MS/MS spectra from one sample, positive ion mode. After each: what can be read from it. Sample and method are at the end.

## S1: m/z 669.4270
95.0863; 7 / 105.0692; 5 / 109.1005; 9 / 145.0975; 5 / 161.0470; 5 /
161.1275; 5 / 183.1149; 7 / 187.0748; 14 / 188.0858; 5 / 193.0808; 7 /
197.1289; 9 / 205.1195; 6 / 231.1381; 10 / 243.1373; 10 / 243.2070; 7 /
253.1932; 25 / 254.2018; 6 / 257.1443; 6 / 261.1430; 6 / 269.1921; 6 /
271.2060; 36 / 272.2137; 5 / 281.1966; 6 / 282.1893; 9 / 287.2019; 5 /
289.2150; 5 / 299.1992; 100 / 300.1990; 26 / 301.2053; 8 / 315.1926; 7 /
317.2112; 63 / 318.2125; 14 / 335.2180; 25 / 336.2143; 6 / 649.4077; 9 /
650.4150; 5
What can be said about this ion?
Ion formula probably C40H61O8+. This scan alone may not settle the call. Estimated probability 0.76. Retention time: 11.7 min.
Peak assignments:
- 335.2180 = C20H31O4+
- 317.2112 = C20H29O3+
- 315.1926 = C20H27O3+
- 299.1992 = C20H27O2+
- 289.2150 = C19H29O2+
- 287.2019 = C19H27O2+
- 281.1966 = C13H29O6+
- 271.2060 = C19H27O+
- 269.1921 = C19H25O+
- 253.1932 = C19H25+
- 243.1373 = C16H19O2+
- 231.1381 = C15H19O2+
- 187.0748 = C12H11O2+
- 183.1149 = C14H15+
- 109.1005 = C8H13+
- 105.0692 = C8H9+
- 95.0863 = C7H11+

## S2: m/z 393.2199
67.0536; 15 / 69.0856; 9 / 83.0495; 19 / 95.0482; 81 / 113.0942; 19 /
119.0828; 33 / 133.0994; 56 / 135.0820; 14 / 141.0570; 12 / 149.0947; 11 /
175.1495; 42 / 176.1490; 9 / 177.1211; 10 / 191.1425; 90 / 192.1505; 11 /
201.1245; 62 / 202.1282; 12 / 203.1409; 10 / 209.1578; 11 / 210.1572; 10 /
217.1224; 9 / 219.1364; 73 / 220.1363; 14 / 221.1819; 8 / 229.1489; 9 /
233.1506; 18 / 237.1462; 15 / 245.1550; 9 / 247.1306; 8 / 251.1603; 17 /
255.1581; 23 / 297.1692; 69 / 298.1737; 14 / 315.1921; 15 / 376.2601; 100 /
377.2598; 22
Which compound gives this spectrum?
Ion formula probably C29H29O+. Possibly formed in the source. Much of the strong signal is not assigned to this ion. Retention time: 13.2 min.

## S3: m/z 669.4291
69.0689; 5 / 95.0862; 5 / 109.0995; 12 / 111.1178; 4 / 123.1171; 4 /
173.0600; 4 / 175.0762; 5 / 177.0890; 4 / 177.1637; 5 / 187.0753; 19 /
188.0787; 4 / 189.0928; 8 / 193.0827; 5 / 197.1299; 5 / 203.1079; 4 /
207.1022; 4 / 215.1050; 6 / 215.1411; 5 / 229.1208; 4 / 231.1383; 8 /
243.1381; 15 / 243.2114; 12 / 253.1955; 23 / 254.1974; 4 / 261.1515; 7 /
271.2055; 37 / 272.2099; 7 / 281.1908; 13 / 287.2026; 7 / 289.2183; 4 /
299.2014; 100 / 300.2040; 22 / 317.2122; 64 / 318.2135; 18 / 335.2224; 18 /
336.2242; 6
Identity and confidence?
The ion is C40H61O8+. This scan alone may not settle the call. Estimated probability 0.93. Retention time: 8.4 min.
Peak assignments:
- 335.2224 = C20H31O4+
- 317.2122 = C20H29O3+
- 299.2014 = C20H27O2+
- 289.2183 = C19H29O2+
- 287.2026 = C19H27O2+
- 281.1908 = C20H25O+
- 271.2055 = C19H27O+
- 253.1955 = C19H25+
- 243.2114 = C18H27+
- 243.1381 = C16H19O2+
- 231.1383 = C15H19O2+
- 229.1208 = C15H17O2+
- 215.1411 = C15H19O+
- 215.1050 = C14H15O2+
- 197.1299 = C15H17+
- 189.0928 = C12H13O2+
- 187.0753 = C12H11O2+
- 177.1637 = C13H21+
- 177.0890 = C11H13O2+
- 175.0762 = C11H11O2+
- 173.0600 = C11H9O2+
- 109.0995 = C8H13+
- 95.0862 = C7H11+
- 69.0689 = C5H9+

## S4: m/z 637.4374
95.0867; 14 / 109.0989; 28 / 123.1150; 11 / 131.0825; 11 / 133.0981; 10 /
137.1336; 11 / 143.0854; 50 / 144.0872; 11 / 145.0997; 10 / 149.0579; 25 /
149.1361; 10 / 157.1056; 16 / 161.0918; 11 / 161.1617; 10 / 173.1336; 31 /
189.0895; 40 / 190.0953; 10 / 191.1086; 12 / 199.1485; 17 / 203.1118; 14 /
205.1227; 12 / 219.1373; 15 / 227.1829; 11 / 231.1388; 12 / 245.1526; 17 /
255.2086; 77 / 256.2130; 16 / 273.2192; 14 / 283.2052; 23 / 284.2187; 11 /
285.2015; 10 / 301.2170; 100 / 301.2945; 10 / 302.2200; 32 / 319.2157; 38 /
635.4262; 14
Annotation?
Ion formula probably C40H61O6+. This scan alone may not settle the call. Estimated probability 0.65. Retention time: 15.0 min.
Peak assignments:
- 301.2170 = C20H29O2+
- 283.2052 = C20H27O+
- 273.2192 = C19H29O+
- 255.2086 = C19H27+
- 245.1526 = C16H21O2+
- 231.1388 = C15H19O2+
- 219.1373 = C14H19O2+
- 205.1227 = C13H17O2+
- 199.1485 = C15H19+
- 191.1086 = C12H15O2+
- 189.0895 = C12H13O2+
- 173.1336 = C13H17+
- 149.0579 = C9H9O2+
- 145.0997 = C11H13+
- 143.0854 = C11H11+
- 137.1336 = C10H17+
- 123.1150 = C9H15+
- 95.0867 = C7H11+

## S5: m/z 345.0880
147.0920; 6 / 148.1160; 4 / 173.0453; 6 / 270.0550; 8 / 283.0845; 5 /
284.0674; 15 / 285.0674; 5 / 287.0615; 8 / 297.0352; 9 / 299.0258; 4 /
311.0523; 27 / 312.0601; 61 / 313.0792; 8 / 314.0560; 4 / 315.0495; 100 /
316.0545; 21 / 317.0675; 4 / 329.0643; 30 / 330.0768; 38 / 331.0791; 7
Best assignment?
Likely metal adduct ion. Estimated probability 0.66. Retention time: 8.3 min.

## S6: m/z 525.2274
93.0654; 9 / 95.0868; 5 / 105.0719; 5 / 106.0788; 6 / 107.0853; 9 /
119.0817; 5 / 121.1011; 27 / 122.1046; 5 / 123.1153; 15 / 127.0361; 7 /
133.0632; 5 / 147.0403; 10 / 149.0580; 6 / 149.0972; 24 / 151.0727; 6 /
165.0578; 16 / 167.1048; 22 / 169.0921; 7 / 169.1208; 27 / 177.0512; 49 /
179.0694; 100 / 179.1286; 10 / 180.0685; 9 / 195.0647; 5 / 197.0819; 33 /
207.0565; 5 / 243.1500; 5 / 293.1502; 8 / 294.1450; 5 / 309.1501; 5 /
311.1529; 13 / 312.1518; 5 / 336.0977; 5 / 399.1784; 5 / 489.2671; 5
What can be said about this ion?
Ion formula probably C26H37O11+. This scan alone may not settle the call. Estimated probability 0.61. Retention time: 7.2 min.
Peak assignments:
- 399.1784 = C23H27O6+
- 197.0819 = C10H13O4+
- 195.0647 = C10H11O4+
- 179.1286 = C8H19O4+
- 179.0694 = C10H11O3+
- 169.1208 = C10H17O2+
- 167.1048 = C10H15O2+
- 149.0972 = C10H13O+
- 149.0580 = C9H9O2+
- 133.0632 = C9H9O+
- 123.1153 = C9H15+
- 121.1011 = C9H13+
- 107.0853 = C8H11+
- 95.0868 = C7H11+

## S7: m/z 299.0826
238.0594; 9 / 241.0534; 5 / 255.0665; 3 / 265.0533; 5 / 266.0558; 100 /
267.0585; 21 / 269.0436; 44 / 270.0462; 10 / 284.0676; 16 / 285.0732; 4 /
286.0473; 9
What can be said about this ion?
Likely metal adduct ion. Estimated probability 0.67. Retention time: 10.1 min.

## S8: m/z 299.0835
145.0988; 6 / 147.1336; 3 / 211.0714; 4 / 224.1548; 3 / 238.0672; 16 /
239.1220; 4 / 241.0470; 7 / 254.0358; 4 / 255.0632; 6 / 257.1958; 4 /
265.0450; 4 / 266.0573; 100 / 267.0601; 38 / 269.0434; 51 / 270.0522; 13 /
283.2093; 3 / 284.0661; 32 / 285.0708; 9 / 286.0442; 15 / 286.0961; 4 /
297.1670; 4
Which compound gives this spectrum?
Likely metal adduct ion. Estimated probability 0.67. Retention time: 10.1 min.

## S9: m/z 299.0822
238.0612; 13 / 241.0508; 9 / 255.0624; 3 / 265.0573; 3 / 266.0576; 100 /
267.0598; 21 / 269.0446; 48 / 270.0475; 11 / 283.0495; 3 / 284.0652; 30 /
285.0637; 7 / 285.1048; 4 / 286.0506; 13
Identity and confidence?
Likely metal adduct ion. Estimated probability 0.67. Retention time: 10.1 min.

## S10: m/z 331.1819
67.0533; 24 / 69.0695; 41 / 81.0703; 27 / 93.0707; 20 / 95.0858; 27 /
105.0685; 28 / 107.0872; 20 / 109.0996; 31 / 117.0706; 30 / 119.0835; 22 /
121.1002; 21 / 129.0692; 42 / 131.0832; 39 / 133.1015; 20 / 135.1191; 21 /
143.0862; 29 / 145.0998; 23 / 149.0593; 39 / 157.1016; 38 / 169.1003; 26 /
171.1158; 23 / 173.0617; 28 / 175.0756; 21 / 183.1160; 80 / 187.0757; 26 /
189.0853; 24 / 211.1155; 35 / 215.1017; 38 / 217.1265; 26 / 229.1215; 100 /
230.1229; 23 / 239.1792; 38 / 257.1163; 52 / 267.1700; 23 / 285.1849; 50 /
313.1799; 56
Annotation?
Likely calcium adduct ion: CaC18H29NO2+. Estimated probability 0.50. Retention time: 9.0 min.

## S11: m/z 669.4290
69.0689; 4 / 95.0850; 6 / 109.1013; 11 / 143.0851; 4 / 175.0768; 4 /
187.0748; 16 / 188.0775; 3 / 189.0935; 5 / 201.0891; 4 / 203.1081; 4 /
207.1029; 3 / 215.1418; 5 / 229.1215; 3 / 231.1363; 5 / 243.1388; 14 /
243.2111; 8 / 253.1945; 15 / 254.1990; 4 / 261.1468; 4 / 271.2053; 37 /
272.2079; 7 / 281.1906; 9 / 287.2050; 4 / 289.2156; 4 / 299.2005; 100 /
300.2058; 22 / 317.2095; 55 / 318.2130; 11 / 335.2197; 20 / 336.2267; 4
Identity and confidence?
The ion is C40H61O8+. This scan alone may not settle the call. Estimated probability 0.93. Retention time: 8.4 min.
Peak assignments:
- 335.2197 = C20H31O4+
- 317.2095 = C20H29O3+
- 299.2005 = C20H27O2+
- 281.1906 = C20H25O+
- 271.2053 = C19H27O+
- 261.1468 = C16H21O3+
- 253.1945 = C19H25+
- 243.2111 = C18H27+
- 243.1388 = C16H19O2+
- 231.1363 = C15H19O2+
- 215.1418 = C15H19O+
- 187.0748 = C12H11O2+
- 143.0851 = C11H11+
- 109.1013 = C8H13+
- 95.0850 = C7H11+
- 69.0689 = C5H9+

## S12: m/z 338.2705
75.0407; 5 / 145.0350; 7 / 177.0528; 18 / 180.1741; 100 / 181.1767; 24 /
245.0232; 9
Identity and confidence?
Ion formula probably C20H36NO3+. This scan alone may not settle the call. Estimated probability 0.72. Retention time: 6.0 min.
Peak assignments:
- 180.1741 = C12H22N+

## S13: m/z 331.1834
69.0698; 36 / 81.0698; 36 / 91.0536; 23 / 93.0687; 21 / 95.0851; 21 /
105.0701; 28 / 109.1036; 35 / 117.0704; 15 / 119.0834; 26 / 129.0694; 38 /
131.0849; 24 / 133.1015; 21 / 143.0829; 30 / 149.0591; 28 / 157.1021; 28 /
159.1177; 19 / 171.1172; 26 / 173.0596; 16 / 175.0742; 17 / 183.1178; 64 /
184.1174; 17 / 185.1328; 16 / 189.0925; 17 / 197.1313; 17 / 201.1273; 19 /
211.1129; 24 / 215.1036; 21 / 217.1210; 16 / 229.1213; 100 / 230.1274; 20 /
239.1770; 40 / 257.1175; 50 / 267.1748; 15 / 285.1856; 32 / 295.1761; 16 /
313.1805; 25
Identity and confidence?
Likely calcium adduct ion: CaC18H29NO2+. Estimated probability 0.50. Retention time: 9.0 min.

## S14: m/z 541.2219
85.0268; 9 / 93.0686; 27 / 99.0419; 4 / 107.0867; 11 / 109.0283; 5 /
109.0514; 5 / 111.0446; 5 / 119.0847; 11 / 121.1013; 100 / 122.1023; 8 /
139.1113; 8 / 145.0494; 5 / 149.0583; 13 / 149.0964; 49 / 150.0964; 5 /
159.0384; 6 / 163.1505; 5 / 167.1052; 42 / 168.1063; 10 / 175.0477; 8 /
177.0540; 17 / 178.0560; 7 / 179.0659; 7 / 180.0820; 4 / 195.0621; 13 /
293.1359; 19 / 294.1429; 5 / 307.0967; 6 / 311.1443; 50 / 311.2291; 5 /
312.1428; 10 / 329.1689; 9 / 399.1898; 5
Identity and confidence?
Ion formula probably C26H37O12+. This scan alone may not settle the call. Estimated probability 0.74. Retention time: 7.0 min.
Peak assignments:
- 399.1898 = C16H31O11+
- 293.1359 = C16H21O5+
- 177.0540 = C10H9O3+
- 167.1052 = C10H15O2+
- 149.0964 = C10H13O+
- 149.0583 = C9H9O2+
- 145.0494 = C6H9O4+
- 139.1113 = C9H15O+
- 121.1013 = C9H13+
- 119.0847 = C9H11+
- 111.0446 = C6H7O2+
- 109.0283 = C6H5O2+
- 107.0867 = C8H11+
- 93.0686 = C7H9+
- 85.0268 = C4H5O2+

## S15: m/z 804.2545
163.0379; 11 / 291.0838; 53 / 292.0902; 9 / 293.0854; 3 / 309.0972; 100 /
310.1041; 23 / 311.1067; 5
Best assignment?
Ion formula probably C34H46NO21+. This scan alone may not settle the call. Estimated probability 0.76. Retention time: 7.9 min.
Peak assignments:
- 309.0972 = C15H17O7+
- 292.0902 = C7H18NO11+
- 291.0838 = C15H15O6+
- 163.0379 = C9H7O3+

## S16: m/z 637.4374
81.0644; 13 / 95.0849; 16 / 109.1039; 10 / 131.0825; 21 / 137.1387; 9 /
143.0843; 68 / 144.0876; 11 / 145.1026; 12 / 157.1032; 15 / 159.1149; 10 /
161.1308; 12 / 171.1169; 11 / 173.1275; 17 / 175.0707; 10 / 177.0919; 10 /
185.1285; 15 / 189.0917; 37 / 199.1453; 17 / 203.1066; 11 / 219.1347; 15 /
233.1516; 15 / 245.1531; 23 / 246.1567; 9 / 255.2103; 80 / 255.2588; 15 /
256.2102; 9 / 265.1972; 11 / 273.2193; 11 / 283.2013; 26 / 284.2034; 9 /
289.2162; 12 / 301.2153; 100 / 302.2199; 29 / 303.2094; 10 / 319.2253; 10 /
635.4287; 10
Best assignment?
Ion formula probably C40H61O6+. This scan alone may not settle the call. Estimated probability 0.54. Retention time: 15.0 min.
Peak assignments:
- 319.2253 = C20H31O3+
- 303.2094 = C23H27+
- 301.2153 = C20H29O2+
- 289.2162 = C19H29O2+
- 273.2193 = C19H29O+
- 265.1972 = C20H25+
- 255.2103 = C19H27+
- 245.1531 = C16H21O2+
- 233.1516 = C15H21O2+
- 203.1066 = C13H15O2+
- 189.0917 = C12H13O2+
- 177.0919 = C11H13O2+
- 171.1169 = C13H15+
- 161.1308 = C12H17+
- 159.1149 = C12H15+
- 145.1026 = C11H13+
- 143.0843 = C11H11+
- 95.0849 = C7H11+

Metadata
Organism or sample type: Eremophila crenulata
Acquired on: micrOTOF-Q II
Sample metadata: phylogenetic clade: h11; material: leaf extract; setting: eremean
Project: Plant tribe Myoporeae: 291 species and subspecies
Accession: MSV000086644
